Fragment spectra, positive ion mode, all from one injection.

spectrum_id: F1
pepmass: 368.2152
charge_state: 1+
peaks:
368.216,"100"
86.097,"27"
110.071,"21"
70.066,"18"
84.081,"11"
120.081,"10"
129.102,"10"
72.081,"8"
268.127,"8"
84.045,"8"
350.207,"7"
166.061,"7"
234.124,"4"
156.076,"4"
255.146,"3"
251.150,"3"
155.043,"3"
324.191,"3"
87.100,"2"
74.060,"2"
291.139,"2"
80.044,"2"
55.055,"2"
Ion C16H31N3NaO5+, likely [M+Na]+ of C16H31N3O5; structure open. Another ion of the same compound would help confirm this. Confidence 0.88. tR 1.9 min.
Fragment ions: 55.055 C4H7+; 70.066 C4H8N+; 72.081 C4H10N+; 74.060 C3H8NO+; 84.045 C4H6NO+; 84.081 C5H10N+; 86.097 C5H12N+; 110.071 C5H8N3+; 120.081 C8H10N+; 155.043 C4H8N2NaO3+; 156.076 C6H10N3O2+; 166.061 C7H8N3O2+; 268.127 C10H19N3NaO4+; 350.207 C16H29N3NaO4+ loss of H2O; 368.216 C16H31N3NaO5+ (precursor)

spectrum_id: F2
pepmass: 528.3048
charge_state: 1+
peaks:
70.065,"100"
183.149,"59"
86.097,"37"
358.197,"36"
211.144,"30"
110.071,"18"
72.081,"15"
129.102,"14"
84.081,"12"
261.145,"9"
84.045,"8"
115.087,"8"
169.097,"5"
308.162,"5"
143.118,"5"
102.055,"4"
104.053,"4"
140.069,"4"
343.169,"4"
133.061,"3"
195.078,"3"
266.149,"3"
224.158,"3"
Tentative composition C24H42N5O8+. Confidence 0.70. tR 1.9 min.
Fragment ions: 70.065 C4H8N+; 72.081 C4H10N+; 84.045 C4H6NO+; 84.081 C5H10N+; 86.097 C5H12N+; 102.055 C4H8NO2+; 110.071 C5H8N3+; 115.087 C5H11N2O+; 143.118 C7H15N2O+; 169.097 C8H13N2O2+; 183.149 C10H19N2O+; 211.144 C11H19N2O2+; 261.145 C11H21N2O5+; 358.197 C16H28N3O6+

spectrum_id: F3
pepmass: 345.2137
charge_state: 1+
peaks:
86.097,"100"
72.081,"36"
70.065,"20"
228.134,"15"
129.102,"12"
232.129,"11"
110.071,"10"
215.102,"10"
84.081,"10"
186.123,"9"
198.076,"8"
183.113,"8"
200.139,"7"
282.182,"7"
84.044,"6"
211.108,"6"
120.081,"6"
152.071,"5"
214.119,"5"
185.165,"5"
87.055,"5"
Tentatively Ile-Asn-Val, CCC(C)C(N)C(=O)NC(CC(N)=O)C(=O)NC(C(=O)O)C(C)C or a related isomer (C15H28N4O5, [M+H]+). Confidence 0.52. tR 1.9 min.
Ranked candidates for C15H28N4O5 [M+H]+: Ile-Asn-Val, CCC(C)C(N)C(=O)NC(CC(N)=O)C(=O)NC(C(=O)O)C(C)C (0.38); Leu-Asn-Val, CC(C)CC(N)C(=O)NC(CC(N)=O)C(=O)NC(C(=O)O)C(C)C (0.07); not listed (0.55)
Fragment ions: 70.065 C4H8N+; 72.081 C4H10N+; 84.044 C4H6NO+; 84.081 C5H10N+; 86.097 C5H12N+; 87.055 C3H7N2O+; 110.071 C5H8N3+; 120.081 C8H10N+; 152.071 C8H10NO2+; 183.113 C9H15N2O2+; 185.165 C10H21N2O+; 186.123 C8H16N3O2+; 198.076 C9H12NO4+; 200.139 C9H18N3O2+; 211.108 C10H15N2O3+; 214.119 C9H16N3O3+; 215.102 C9H15N2O4+; 228.134 C10H18N3O3+; 232.129 C9H18N3O4+; 282.182 C14H24N3O3+ loss of CH5NO2

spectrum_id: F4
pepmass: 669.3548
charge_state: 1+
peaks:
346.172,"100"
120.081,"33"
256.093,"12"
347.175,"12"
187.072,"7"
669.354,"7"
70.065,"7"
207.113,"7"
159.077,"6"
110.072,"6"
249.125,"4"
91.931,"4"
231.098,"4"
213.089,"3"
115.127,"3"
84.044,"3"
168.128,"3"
Tentative composition C27H50N8NaO10+. Another ion of the same compound would help confirm this. Confidence 0.55. tR 1.9 min.
Fragment ions: 70.065 C4H8N+; 110.072 C5H8N3+; 120.081 C8H10N+; 159.077 C6H11N2O3+; 207.113 C11H15N2O2+; 249.125 C16H18NaO+; 256.093 C10H14N3O5+; 669.354 C27H50N8NaO10+ (precursor)

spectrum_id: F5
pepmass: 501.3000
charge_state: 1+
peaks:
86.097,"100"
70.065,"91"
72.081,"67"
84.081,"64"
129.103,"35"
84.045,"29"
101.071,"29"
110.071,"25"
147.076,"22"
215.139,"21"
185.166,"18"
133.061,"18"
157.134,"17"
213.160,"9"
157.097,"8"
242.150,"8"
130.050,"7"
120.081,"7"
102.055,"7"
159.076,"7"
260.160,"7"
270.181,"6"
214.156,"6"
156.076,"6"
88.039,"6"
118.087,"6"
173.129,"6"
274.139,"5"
Small ions: 173.129 C8H17N2O2+, 159.076 C6H11N2O3+, 157.134 C8H17N2O+, 157.097 C7H13N2O2+, 156.076 C6H10N3O2+, 147.076 C5H11N2O3+, 130.050 C5H8NO3+, 120.081 C8H10N+, 118.087 C5H12NO2+, 110.071 C5H8N3+, 102.055 C4H8NO2+, 101.071 C4H9N2O+, 88.039 C3H6NO2+, 86.097 C5H12N+, 84.081 C5H10N+, 84.045 C4H6NO+, 72.081 C4H10N+, 70.065 C4H8N+. Candidate ion formulas, none certain: C27H42N4O3P+ (100% of fragment height). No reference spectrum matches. tR 1.9 min.

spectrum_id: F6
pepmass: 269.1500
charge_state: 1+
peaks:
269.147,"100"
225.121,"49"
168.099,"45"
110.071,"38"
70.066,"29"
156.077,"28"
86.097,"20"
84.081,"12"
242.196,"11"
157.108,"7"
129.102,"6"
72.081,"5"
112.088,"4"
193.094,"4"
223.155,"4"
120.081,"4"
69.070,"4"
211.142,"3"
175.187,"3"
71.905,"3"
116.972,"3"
Small ions: 120.081 C8H10N+, 110.071 C5H8N3+, 86.097 C5H12N+, 84.081 C5H10N+, 72.081 C4H10N+, 70.066 C4H8N+, 69.070 C5H9+. Formula: undetermined. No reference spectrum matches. tR 1.9 min.

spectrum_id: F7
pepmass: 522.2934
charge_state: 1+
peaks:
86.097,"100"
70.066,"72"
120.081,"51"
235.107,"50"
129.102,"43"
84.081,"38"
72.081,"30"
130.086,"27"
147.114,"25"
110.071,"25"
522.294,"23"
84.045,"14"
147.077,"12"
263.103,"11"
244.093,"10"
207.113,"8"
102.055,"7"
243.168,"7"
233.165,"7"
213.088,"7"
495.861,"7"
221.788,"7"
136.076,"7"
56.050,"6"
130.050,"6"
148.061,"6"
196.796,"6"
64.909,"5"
Tentative composition C25H40N5O7+. Confidence 0.72. tR 1.9 min.
Fragment ions: 56.050 C3H6N+; 70.066 C4H8N+; 72.081 C4H10N+; 84.045 C4H6NO+; 84.081 C5H10N+; 86.097 C5H12N+; 102.055 C4H8NO2+; 110.071 C5H8N3+; 120.081 C8H10N+; 130.050 C5H8NO3+; 130.086 C6H12NO2+; 136.076 C8H10NO+; 147.077 C5H11N2O3+; 147.114 C6H15N2O2+; 148.061 C5H10NO4+; 207.113 C11H15N2O2+; 213.088 C9H13N2O4+; 233.165 C14H21N2O+; 235.107 C12H15N2O3+; 244.093 C9H14N3O5+; 263.103 C13H15N2O4+; 522.294 C25H40N5O7+ (precursor)

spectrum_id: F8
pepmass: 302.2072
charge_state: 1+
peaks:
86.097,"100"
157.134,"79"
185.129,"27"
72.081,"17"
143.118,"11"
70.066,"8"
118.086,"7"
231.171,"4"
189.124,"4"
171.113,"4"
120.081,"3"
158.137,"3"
Tentatively Ala-Ile-Val, CCC(C)C(NC(=O)C(C)N)C(=O)NC(C(=O)O)C(C)C or a related isomer (C14H27N3O4, [M+H]+). Confidence 0.58. tR 1.9 min.
Ranked candidates for C14H27N3O4 [M+H]+: Ala-Ile-Val, CCC(C)C(NC(=O)C(C)N)C(=O)NC(C(=O)O)C(C)C (0.58); Ala-Leu-Val, CC(C)CC(NC(=O)C(C)N)C(=O)NC(C(=O)O)C(C)C (0.06); not listed (0.36)
Fragment ions: 70.066 C4H8N+; 72.081 C4H10N+; 86.097 C5H12N+; 118.086 C5H12NO2+; 143.118 C7H15N2O+; 157.134 C8H17N2O+; 185.129 C9H17N2O2+; 231.171 C11H23N2O3+ loss of C3H5NO

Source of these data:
Source: Mus musculus
Acquired on: Q Exactive
Extract: methanol-water (1:1)
Method: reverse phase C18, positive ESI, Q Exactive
Material: stomach
Data set: ABX 3D Mouse Plates 1-16
